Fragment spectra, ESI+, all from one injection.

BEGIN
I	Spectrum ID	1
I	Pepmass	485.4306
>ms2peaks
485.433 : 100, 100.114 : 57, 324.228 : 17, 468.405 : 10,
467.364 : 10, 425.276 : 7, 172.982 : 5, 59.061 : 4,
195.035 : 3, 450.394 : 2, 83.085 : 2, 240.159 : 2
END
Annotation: Losses from the precursor: NH3 to 468.405. By mass alone: 59.061 C2H7N2+. Elutes at 3.2 min.

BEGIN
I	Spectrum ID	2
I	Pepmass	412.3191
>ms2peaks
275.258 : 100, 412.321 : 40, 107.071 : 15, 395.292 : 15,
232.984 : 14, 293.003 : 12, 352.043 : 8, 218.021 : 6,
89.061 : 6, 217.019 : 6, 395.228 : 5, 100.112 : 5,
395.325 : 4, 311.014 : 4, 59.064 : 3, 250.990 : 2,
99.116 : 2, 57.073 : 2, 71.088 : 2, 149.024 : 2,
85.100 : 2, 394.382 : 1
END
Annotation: By mass alone: 107.071 C4H11O3+, 100.112 C6H14N+, 89.061 C4H9O2+. Elutes at 3.2 min.

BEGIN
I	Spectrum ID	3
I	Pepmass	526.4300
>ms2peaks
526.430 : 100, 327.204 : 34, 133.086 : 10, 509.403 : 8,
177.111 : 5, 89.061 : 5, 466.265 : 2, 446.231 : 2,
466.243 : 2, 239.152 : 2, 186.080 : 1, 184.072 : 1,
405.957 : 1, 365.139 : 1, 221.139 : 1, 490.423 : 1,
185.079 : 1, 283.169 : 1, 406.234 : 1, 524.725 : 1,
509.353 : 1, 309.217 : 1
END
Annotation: Best ion formula, uncertain: C27H60NO8+. The call may need more than this one scan. Elutes at 3.2 min.
Assigned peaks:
526.430 C27H60NO8+ (precursor)
509.403 C27H57O8+
327.204 C14H31O8+

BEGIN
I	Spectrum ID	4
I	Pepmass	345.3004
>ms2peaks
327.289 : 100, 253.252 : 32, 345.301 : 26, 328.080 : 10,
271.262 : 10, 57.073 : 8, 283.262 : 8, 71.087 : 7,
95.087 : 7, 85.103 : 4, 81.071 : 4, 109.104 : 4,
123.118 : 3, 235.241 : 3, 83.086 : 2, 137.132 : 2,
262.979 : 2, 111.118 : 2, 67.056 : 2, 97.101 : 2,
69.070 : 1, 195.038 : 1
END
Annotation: Ion C20H41O4+, likely [M+H]+ of C20H40O4; structure open. Class: Glycerolipids. This scan alone may not settle the call. Elutes at 3.2 min.
Assigned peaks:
345.301 C20H41O4+ (precursor)
327.289 C20H39O3+
253.252 C17H33O+

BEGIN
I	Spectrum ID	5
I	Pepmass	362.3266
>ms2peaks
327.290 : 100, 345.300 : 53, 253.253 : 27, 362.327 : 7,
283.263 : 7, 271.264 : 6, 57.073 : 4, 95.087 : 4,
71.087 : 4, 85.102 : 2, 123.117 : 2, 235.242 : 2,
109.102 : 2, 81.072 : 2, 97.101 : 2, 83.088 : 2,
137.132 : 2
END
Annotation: Likely the lipid MG 17:0 (C20H40O4, [M+NH4]+). Elutes at 3.2 min.
Assigned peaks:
362.327 C20H44NO4+ (precursor)
345.300 C20H41O4+
327.290 C20H39O3+
283.263 C18H35O2+
271.264 C17H35O2+
253.253 C17H33O+

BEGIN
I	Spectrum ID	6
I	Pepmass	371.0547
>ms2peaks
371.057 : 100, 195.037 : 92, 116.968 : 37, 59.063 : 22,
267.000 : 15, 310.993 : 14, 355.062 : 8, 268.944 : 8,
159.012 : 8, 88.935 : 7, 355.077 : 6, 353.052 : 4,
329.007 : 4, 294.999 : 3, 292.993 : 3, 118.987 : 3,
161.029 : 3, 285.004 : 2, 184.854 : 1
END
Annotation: Likely metal adduct ion. Elutes at 3.3 min.

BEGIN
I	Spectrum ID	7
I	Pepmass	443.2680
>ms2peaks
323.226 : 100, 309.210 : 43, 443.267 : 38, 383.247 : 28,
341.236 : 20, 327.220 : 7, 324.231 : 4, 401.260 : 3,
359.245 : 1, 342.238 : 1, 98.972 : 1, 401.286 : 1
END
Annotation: Losses from the precursor: C2H4O2 to 383.247. Tentative formulas, best first: C21H39N4O4S+ (94% of fragment height). Elutes at 3.3 min.

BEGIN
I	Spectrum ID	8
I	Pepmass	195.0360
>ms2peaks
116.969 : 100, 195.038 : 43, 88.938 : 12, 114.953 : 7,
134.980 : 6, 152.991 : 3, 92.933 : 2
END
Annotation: Likely inorganic or metal-containing ion. Elutes at 3.3 min.

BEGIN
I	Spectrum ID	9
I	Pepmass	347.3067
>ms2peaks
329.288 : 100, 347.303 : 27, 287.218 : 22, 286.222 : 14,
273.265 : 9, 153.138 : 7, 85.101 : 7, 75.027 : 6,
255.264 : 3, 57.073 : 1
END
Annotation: By mass alone: 153.138 C9H17N2+, 85.101 C6H13+. Elutes at 3.3 min.

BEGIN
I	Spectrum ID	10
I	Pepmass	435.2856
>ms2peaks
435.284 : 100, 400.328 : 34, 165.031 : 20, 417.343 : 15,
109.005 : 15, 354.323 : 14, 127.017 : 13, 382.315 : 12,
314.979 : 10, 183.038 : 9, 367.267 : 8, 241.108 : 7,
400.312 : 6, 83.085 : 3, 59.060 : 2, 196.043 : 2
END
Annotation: By mass alone: 83.085 C6H11+, 59.060 C2H7N2+. Elutes at 3.3 min.

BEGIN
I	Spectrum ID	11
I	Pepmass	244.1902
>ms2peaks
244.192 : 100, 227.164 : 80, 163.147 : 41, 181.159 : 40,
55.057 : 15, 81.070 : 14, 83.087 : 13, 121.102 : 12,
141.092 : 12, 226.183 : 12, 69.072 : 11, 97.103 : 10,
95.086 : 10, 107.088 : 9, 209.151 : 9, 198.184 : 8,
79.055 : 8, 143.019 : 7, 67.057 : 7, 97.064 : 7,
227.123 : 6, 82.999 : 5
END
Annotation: The ion is C13H26NO3+. This scan alone may not settle the call. Elutes at 3.4 min.
Assigned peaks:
244.192 C13H26NO3+ (precursor)
227.164 C13H23O3+
181.159 C12H21O+
141.092 C8H13O2+
121.102 C9H13+
97.064 C6H9O+
95.086 C7H11+
83.087 C6H11+
81.070 C6H9+
79.055 C6H7+

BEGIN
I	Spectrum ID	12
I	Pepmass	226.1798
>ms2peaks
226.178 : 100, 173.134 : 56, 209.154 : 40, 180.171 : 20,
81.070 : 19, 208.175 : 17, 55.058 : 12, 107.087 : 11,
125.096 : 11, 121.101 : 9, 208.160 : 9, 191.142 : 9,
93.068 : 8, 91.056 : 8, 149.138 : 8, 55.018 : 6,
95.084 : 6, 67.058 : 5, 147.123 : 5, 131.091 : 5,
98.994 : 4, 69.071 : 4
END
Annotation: Losses from the precursor: NH3 to 209.154. By mass alone: 81.070 C6H9+, 69.071 C5H9+, 55.018 C3H3O+. Elutes at 3.4 min.

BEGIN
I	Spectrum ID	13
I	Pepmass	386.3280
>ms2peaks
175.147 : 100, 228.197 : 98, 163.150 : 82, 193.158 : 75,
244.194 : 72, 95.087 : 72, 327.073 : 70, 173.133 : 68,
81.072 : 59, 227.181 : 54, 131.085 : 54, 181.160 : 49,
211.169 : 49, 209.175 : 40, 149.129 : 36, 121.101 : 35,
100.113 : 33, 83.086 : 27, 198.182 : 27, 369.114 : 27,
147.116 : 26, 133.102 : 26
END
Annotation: By mass alone: 173.133 C13H17+, 163.150 C12H19+, 149.129 C6H17N2O2+, 133.102 C10H13+, 121.101 C9H13+, 100.113 C6H14N+, 95.087 C7H11+, 83.086 C6H11+. Elutes at 3.4 min.

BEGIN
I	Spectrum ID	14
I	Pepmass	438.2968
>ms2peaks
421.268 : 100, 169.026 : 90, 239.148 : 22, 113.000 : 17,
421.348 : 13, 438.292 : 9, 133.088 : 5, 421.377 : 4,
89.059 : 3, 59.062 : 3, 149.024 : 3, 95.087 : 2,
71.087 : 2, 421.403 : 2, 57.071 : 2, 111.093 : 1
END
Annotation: Best ion formula, uncertain: C21H45NO6P+. The call may need more than this one scan. Elutes at 3.4 min.

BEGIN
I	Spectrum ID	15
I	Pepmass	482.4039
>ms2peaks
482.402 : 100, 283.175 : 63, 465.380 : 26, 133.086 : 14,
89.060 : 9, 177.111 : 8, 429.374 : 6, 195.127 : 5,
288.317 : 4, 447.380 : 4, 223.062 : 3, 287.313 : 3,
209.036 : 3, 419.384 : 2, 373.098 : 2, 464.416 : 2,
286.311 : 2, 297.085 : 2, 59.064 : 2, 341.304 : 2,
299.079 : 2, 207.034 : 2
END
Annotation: Losses from the precursor: NH3 to 465.380. By mass alone: 89.060 C4H9O2+. Elutes at 3.4 min.

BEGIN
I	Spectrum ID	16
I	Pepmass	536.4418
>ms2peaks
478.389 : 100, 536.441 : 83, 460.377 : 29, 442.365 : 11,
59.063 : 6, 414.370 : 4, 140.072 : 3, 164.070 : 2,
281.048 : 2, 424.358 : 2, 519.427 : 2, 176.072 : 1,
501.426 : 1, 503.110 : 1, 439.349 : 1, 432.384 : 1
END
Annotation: Tentative formulas, best first: C31H58N3O4+ (81% of fragment height). Elutes at 3.5 min.

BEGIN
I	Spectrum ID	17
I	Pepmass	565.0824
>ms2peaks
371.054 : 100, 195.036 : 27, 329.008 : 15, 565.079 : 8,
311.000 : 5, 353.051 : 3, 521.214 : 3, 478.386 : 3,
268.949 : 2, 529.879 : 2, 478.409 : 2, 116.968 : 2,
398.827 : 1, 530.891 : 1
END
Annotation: Tentative formulas, best first: C16H27N2O16P2+ (72% of fragment height). Elutes at 3.5 min.

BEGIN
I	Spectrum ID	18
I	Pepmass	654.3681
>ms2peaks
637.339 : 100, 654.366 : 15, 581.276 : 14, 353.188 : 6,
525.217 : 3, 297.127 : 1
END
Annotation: Tentative formulas, best first: C41H47F3N3O+ (100% of fragment height); C34H56NO9S+ (100% of fragment height). Elutes at 3.5 min.

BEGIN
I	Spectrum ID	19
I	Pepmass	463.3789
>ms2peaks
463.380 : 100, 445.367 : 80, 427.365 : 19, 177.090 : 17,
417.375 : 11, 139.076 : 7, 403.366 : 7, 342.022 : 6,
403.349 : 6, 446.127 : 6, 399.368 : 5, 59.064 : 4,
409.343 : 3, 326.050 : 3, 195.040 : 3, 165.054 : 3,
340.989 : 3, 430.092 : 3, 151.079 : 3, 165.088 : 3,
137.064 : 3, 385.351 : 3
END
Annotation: Best ion formula, uncertain: C29H51O4+. This scan alone may not settle the call. Elutes at 3.5 min.
Assigned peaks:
463.380 C29H51O4+ (precursor)
445.367 C29H49O3+
417.375 C28H49O2+
139.076 C8H11O2+

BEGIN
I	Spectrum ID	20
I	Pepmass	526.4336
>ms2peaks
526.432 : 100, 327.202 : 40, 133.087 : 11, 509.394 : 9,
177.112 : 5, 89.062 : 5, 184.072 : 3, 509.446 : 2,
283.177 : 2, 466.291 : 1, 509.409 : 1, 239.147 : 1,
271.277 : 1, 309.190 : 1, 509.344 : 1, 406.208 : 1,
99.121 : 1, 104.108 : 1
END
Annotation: Ion C27H60NO8+, likely [M+NH4]+ of C27H56O8; structure open. Elutes at 3.6 min.
Assigned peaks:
526.432 C27H60NO8+ (precursor)
327.202 C14H31O8+
283.177 C12H27O7+

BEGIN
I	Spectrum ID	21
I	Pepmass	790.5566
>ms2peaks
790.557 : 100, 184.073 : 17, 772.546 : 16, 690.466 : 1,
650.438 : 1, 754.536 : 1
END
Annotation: Best ion formula, uncertain: C42H81NO10P+. Class: Glycerophospholipids. Elutes at 3.7 min.
Assigned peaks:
790.557 C42H81NO10P+ (precursor)
650.438 C33H65NO9P+
184.073 C5H15NO4P+

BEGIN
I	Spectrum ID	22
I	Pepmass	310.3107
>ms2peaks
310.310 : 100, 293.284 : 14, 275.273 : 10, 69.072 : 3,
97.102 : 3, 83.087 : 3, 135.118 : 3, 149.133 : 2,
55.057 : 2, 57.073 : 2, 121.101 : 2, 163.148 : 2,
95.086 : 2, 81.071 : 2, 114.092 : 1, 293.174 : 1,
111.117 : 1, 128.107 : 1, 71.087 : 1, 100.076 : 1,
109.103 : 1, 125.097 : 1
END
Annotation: Likely the lipid FA 20:1 amide (C20H39NO, [M+H]+). Elutes at 3.7 min.
Assigned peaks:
310.310 C20H40NO+ (precursor)
293.284 C20H37O+
275.273 C20H35+
163.148 C12H19+
149.133 C11H17+
135.118 C10H15+
128.107 C7H14NO+
125.097 C8H13O+
121.101 C9H13+
114.092 C6H12NO+
111.117 C8H15+
100.076 C5H10NO+
97.102 C7H13+
95.086 C7H11+
71.087 C5H11+

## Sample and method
Organism or sample type: Homo sapiens
This injection: clinical group: healthy control; material: fasted plasma; method: positive mode QTOF
Title: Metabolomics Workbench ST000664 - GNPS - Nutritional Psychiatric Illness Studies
